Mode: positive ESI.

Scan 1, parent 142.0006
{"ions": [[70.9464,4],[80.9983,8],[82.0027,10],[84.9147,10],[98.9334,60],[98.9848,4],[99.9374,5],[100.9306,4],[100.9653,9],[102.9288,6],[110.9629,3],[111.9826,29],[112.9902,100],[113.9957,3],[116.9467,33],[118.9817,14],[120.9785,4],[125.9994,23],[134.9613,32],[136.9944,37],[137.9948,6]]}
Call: Likely inorganic or metal-containing ion. Confidence 0.65. Observed at 12 s.

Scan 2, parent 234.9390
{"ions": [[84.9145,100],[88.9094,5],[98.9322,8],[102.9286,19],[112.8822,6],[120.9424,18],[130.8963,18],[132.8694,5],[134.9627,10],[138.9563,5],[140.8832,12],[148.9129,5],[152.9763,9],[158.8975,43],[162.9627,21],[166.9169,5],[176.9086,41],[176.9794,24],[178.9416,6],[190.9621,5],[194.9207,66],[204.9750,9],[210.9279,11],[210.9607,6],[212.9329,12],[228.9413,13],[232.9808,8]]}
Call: Likely inorganic or metal-containing ion. Confidence 0.65. Observed at 13 s.

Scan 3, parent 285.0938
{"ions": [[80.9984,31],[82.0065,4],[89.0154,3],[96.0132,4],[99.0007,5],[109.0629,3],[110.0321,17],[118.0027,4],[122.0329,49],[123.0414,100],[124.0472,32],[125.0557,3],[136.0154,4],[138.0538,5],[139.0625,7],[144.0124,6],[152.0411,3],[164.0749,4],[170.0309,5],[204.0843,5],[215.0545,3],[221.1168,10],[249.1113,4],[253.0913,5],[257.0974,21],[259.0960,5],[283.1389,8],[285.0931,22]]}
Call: Neutral losses: CO to 257.0974, C6H10O5 to 123.0414. Observed at 47 s.

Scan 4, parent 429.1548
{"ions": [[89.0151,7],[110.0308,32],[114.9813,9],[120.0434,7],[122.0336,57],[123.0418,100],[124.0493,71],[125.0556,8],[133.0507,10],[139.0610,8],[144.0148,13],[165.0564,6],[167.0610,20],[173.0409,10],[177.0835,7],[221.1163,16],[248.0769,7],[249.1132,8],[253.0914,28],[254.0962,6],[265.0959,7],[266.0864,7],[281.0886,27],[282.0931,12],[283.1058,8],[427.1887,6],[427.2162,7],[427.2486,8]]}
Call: Low-mass fragments fit 167.0610 C11H7N2+, 139.0610 C5H7N4O+, 133.0507 C6H5N4+. Observed at 144 s.

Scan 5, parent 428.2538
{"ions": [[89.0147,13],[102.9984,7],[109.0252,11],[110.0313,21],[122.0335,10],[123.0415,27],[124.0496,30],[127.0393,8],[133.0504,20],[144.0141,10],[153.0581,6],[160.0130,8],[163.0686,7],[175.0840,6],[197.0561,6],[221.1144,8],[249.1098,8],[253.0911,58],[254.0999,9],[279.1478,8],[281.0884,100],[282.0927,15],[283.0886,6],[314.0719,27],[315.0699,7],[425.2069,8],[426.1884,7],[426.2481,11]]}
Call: Low-mass fragments fit 133.0504 C6H5N4+, 127.0393 C6H7O3+. Observed at 153 s.

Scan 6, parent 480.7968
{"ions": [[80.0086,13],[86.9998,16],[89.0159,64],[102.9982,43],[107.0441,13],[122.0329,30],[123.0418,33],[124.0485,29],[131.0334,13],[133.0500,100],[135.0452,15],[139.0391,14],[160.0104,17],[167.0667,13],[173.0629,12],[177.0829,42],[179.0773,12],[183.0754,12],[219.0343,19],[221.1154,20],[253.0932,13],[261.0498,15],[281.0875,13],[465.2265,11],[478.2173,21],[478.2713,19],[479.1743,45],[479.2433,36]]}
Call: Low-mass fragments fit 139.0391 C7H7O3+, 133.0500 C5H9O4+. Observed at 155 s.

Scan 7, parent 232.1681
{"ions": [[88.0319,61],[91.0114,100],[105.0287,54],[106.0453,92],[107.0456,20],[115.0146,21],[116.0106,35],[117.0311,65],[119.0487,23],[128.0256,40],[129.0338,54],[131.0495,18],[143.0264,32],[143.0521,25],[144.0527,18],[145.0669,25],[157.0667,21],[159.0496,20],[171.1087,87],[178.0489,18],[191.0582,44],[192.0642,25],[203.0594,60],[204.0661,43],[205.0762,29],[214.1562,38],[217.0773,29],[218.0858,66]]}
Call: Neutral losses: H2O to 214.1562. Low-mass fragments fit 119.0487 C8H7O+. Observed at 164 s.

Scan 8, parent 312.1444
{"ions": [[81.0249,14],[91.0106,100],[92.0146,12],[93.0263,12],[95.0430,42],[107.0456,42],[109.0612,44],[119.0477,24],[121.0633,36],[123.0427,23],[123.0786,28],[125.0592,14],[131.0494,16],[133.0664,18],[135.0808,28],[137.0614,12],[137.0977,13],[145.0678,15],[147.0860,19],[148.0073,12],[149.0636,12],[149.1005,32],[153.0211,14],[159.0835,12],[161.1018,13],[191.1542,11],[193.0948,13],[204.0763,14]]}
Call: Low-mass fragments fit 135.0808 C9H11O+, 125.0592 C7H9O2+. Observed at 192 s.

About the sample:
Acquired on: impact HD
Extract: methanol; C18 solid phase extraction
Run type: medium control
Material: culture supernatant (exometabolome)
Title: Pseudo-nitzschia multistriata
Tags: Pseudo-nitzschia, Natural Products, Endometabolome, Exometabolome
Accession: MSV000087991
